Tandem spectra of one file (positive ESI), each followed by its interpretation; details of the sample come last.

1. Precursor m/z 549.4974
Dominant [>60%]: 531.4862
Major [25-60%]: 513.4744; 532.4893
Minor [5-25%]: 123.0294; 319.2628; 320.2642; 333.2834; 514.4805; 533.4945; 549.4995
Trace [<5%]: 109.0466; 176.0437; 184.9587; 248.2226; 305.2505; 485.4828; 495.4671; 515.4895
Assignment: Precursor loses H2O to 531.4862, 2 H2O to 513.4744. Formula: undetermined. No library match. tR 7.8 min.

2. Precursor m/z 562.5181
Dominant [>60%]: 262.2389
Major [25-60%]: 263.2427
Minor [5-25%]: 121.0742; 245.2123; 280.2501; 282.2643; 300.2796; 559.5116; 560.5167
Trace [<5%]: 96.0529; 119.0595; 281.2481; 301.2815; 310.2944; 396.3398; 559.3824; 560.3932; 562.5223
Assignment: Tentative formulas, best first: C36H68NO3+, score 0.66. The first would be C36H67NO3 as [M+H]+. If C36H68NO3+: fragment formulas: 262.2389 C14H32NO3+, 245.2123 C14H29O3+. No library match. tR 7.9 min.

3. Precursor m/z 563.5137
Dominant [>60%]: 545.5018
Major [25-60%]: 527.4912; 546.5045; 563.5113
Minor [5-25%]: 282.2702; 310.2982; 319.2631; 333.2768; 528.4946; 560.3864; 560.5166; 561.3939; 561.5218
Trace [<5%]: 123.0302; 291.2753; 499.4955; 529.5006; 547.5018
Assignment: Precursor loses H2O to 545.5018, 2 H2O to 527.4912. Formula: undetermined. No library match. tR 8.0 min.

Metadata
Source: Ramaria gelatonosa var. oregonensis
MS platform: impact HD
Extract: methanol
Setting: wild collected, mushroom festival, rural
Material: mushroom fruiting body tissue
Data set: Mount Pisgah Mushrooms 2019 Samples
